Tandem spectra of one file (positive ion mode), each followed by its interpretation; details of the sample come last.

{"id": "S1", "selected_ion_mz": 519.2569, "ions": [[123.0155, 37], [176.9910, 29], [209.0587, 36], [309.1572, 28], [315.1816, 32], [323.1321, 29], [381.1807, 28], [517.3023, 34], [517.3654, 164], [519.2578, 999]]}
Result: Tentative composition C27H34F3N4O3+. A better scan would help confirm this. Eluted at 7.6 min.

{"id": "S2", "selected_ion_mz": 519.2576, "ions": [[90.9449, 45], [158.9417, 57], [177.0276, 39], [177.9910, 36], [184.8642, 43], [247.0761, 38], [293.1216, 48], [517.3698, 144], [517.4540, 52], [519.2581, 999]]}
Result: Tentative composition C27H34F3N4O3+. A better scan would help confirm this. Eluted at 7.8 min.

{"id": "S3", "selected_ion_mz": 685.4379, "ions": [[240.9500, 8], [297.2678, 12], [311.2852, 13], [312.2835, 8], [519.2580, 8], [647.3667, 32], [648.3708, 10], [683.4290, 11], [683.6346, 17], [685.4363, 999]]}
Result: Tentative composition C42H63NaO4P+. This ion alone may not settle the call. Eluted at 7.7 min.

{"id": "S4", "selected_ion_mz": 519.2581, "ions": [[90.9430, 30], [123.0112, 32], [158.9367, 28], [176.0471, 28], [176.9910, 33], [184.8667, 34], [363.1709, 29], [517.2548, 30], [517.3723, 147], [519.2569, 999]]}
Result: Tentative composition C27H34F3N4O3+. A better scan would help confirm this. Eluted at 7.8 min.

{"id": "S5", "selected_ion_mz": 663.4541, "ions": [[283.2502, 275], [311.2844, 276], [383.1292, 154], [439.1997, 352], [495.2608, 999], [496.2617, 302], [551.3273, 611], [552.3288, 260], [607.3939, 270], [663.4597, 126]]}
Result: Composition C42H64O4P+; not identified further. A better scan would help confirm this. Much of the strong signal is not assigned to this ion. Eluted at 7.0 min.

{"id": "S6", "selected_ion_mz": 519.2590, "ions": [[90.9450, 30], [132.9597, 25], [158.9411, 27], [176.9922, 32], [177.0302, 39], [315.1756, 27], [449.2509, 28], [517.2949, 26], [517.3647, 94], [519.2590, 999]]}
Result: Tentative composition C27H34F3N4O3+. A better scan would help confirm this. Eluted at 8.0 min.

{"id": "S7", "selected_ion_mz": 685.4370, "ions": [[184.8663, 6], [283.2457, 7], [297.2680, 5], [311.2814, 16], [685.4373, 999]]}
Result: Composition C42H63NaO4P+; not identified further. This ion alone may not settle the call. Eluted at 7.0 min.

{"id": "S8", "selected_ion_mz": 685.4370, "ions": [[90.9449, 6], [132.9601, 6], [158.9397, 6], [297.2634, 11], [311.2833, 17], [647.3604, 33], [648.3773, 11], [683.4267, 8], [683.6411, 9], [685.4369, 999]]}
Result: Tentative composition C42H63NaO4P+. This ion alone may not settle the call. Eluted at 7.7 min.

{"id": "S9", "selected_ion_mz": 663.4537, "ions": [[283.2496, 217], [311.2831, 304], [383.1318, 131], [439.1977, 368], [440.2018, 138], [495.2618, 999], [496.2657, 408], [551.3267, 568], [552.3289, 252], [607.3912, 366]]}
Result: Composition C42H64O4P+; not identified further. A better scan would help confirm this. Eluted at 7.1 min.

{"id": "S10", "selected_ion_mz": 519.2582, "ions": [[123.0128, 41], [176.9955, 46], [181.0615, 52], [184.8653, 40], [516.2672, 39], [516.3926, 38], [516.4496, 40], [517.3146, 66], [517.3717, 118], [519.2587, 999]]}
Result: Tentative composition C27H34F3N4O3+. A better scan would help confirm this. Eluted at 7.6 min.

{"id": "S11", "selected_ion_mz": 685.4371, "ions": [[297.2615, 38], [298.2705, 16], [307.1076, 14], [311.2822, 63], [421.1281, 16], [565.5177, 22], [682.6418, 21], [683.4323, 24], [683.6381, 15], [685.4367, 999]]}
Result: Composition C42H63NaO4P+; not identified further. This ion alone may not settle the call. Eluted at 6.8 min.

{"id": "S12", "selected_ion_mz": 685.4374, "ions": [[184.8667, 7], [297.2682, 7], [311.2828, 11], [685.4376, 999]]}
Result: Tentative composition C37H67O7P2+. A better scan would help confirm this. Eluted at 7.1 min.

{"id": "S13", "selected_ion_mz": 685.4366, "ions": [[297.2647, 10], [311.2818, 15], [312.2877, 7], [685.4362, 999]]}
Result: Tentative composition C37H67O7P2+. A better scan would help confirm this. Eluted at 7.1 min.

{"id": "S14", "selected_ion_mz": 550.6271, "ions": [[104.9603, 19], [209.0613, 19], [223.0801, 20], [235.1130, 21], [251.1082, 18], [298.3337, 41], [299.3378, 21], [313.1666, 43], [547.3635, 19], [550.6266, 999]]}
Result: Likely inorganic or metal-containing ion. A better scan would help confirm this. Eluted at 7.3 min.

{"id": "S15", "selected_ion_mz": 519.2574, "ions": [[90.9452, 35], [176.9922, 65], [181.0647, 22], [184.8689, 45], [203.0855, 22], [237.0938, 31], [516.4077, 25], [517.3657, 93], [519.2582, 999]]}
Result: Tentative composition C27H34F3N4O3+. A better scan would help confirm this. Eluted at 7.9 min.

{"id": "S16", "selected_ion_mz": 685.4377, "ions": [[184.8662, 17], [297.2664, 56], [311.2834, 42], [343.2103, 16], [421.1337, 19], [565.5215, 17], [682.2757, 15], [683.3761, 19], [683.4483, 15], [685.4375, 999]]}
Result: Composition C42H63NaO4P+; not identified further. This ion alone may not settle the call. Eluted at 6.8 min.

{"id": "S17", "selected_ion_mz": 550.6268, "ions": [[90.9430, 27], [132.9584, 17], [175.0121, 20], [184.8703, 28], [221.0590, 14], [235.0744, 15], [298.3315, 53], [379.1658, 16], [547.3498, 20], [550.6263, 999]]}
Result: Likely inorganic or metal-containing ion. A better scan would help confirm this. Eluted at 7.9 min.

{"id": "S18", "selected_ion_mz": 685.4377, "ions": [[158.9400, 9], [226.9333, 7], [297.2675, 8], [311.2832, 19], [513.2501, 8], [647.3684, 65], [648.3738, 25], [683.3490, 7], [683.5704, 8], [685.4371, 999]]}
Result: Tentative composition C42H63NaO4P+. This ion alone may not settle the call. Eluted at 7.7 min.

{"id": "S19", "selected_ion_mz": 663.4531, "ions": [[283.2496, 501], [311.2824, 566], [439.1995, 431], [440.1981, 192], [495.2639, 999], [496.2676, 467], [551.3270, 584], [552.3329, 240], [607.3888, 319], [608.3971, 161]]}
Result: Tentatively Tris(2,4-di-tert-butylphenyl)phosphate, CC(C)(C)c1ccc(OP(=O)(Oc2ccc(C(C)(C)C)cc2C(C)(C)C)Oc2ccc(C(C)(C)C)cc2C(C)(C)C)c(C(C)(C)C)c1 (C42H63O4P, [M+H]+). Eluted at 7.0 min.

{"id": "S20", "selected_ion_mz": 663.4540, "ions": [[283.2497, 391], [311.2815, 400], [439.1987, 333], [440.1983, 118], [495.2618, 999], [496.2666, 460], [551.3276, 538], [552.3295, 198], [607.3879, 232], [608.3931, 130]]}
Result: Composition C42H64O4P+; not identified further. A better scan would help confirm this. Much of the strong signal is not assigned to this ion. Eluted at 7.1 min.

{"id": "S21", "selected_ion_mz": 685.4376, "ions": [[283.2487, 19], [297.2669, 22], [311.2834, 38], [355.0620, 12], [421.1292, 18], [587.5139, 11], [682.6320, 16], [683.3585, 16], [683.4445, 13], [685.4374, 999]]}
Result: Composition C42H63NaO4P+; not identified further. This ion alone may not settle the call. Eluted at 6.9 min.

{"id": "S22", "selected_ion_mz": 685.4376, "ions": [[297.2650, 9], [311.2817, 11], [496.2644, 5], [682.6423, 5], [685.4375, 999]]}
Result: Tentative composition C37H67O7P2+. A better scan would help confirm this. Eluted at 7.0 min.

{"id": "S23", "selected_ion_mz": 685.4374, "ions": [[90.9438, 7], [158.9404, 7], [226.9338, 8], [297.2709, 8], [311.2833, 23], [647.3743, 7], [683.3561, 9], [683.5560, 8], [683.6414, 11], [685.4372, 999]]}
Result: Composition C42H63NaO4P+; not identified further. This ion alone may not settle the call. Eluted at 7.6 min.

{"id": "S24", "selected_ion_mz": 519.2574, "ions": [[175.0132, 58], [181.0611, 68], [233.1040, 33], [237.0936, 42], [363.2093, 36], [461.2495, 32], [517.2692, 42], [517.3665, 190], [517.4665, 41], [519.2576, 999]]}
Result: Tentative composition C27H34F3N4O3+. A better scan would help confirm this. Eluted at 7.7 min.

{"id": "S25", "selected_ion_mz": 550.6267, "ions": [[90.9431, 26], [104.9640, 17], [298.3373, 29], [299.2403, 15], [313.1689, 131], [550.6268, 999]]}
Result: Likely inorganic or metal-containing ion. A better scan would help confirm this. Eluted at 7.4 min.

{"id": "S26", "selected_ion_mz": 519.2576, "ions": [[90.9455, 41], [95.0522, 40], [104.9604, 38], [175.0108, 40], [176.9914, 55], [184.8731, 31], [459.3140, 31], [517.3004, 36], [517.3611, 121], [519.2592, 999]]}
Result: Tentative composition C27H34F3N4O3+. A better scan would help confirm this. Eluted at 7.6 min.

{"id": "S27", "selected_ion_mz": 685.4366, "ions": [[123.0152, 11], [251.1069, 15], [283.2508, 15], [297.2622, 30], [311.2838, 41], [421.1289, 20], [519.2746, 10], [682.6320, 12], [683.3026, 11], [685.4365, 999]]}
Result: Composition C42H63NaO4P+; not identified further. This ion alone may not settle the call. Eluted at 6.9 min.

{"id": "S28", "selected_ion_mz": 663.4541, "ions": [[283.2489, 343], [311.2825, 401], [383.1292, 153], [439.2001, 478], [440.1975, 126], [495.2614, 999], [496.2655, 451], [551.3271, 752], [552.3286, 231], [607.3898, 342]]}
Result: Composition C42H64O4P+; not identified further. A better scan would help confirm this. Eluted at 7.1 min.

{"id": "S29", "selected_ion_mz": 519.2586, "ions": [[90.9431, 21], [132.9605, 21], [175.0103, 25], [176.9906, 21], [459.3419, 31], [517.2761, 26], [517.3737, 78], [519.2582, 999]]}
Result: Tentative composition C27H34F3N4O3+. A better scan would help confirm this. Eluted at 7.8 min.

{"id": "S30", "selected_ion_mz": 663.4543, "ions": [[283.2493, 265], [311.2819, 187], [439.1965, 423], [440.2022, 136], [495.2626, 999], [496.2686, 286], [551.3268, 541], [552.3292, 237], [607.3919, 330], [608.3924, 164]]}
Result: Composition C42H64O4P+; not identified further. A better scan would help confirm this. Eluted at 7.2 min.

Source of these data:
Organism or sample type: Staphylococcus sp.
MS platform: impact HD
Study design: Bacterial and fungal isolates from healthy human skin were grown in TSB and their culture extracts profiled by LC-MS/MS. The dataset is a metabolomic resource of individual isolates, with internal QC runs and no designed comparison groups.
Material: culture extract of skin isolate
Extract: SPE HLB, 100% MeOH elution
Setting: human skin isolate
Medium: TSB
Data set: Human Skin Microbiome Isolates
